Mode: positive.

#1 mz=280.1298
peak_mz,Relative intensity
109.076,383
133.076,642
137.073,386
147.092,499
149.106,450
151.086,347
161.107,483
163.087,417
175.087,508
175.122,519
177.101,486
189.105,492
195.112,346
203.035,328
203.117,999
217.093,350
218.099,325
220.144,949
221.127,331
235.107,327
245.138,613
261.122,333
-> Best ion formula, uncertain: C13H18N3O4+. This ion alone may not settle the call. (p = 0.62). Observed at 3.9 min.
Peak assignments: 109.076: C6H9N2+; 133.076: C8H9N2+; 149.106: C9H13N2+; 151.086: C8H11N2O+; 161.107: C10H13N2+; 163.087: C9H11N2O+; 175.087: C10H11N2O+; 175.122: C11H15N2+; 195.112: C10H15N2O2+ (loss of C3H3NO2); 203.117: C12H15N2O+ (loss of CH3NO3); 221.127: C12H17N2O2+ (loss of CHNO2); 235.107: C12H15N2O3+ (loss of CH3NO)

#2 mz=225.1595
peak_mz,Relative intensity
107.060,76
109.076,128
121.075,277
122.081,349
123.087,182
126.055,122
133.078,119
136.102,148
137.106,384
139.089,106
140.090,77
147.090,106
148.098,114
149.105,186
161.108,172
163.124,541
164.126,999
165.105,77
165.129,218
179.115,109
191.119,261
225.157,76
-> C12H21N2O2+; most likely C12H20N2O2 as [M+H]+. No structure assigned. Much of the strong signal is not assigned to this ion. Observed at 4.1 min.

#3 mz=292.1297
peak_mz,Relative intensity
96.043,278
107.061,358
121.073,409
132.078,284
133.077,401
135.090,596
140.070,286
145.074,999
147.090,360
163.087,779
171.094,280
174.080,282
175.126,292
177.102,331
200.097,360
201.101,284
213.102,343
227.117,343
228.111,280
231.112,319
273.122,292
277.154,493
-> C14H18N3O4+; most likely C14H17N3O4 as [M+H]+. No structure assigned. (p = 0.80). Observed at 4.3 min.
Peak assignments: 96.043: C5H6NO+; 107.061: C6H7N2+; 133.077: C8H9N2+; 140.070: C7H10NO2+; 163.087: C9H11N2O+; 174.080: C10H10N2O+•; 177.102: C10H13N2O+; 201.101: C12H13N2O+ (loss of C2H5NO3); 213.102: C13H13N2O+ (loss of CH5NO3); 228.111: C13H14N3O+ (loss of CH2O2 + H2O); 231.112: C13H15N2O2+ (loss of CH3NO2)

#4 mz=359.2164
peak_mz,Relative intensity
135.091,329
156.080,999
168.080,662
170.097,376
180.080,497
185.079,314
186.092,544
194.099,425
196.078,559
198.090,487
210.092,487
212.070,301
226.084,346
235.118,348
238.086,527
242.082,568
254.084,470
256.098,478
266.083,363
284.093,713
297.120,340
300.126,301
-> By mass alone: 170.097 C12H12N+, 156.080 C11H10N+. Formula: undetermined. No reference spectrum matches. Observed at 4.6 min.

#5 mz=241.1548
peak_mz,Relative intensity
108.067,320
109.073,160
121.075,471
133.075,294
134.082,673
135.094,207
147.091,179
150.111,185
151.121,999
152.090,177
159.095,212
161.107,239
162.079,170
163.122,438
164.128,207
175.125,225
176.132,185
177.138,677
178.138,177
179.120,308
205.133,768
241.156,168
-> C12H21N2O3+; most likely C12H20N2O3 as [M+H]+. No structure assigned. Observed at 4.7 min.

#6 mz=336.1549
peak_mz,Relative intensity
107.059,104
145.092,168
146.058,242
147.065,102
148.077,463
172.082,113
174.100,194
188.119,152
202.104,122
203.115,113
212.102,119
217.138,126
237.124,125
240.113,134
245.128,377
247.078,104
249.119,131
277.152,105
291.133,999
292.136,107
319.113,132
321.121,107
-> Precursor loses CH3NO to 291.133, C6H10O5 to 174.100. Formula: undetermined. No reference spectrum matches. Observed at 5.0 min.

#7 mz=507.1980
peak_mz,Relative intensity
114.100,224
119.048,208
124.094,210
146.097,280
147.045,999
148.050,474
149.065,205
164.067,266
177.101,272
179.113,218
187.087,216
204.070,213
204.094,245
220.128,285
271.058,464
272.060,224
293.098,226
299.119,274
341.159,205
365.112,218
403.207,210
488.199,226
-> By mass alone: 146.097 C10H12N+. Formula: undetermined. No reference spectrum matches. Observed at 5.1 min.

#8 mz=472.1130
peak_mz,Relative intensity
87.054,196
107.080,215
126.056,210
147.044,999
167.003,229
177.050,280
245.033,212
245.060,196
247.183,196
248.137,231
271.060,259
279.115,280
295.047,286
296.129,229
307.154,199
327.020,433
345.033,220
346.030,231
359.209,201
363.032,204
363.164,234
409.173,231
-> By mass alone: 107.080 C3H11N2O2+, 87.054 C3H7N2O+. Formula: undetermined. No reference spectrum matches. Observed at 5.1 min.

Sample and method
Organism: Solanum tuberosum
Mass spectrometer: maXis Impact
Sample: method: C18 reversed-phase, positive polarity, maXis Impact; strain: Mountain Rose; flesh color: Red; treatment: Chips; material: potato tuber
Project: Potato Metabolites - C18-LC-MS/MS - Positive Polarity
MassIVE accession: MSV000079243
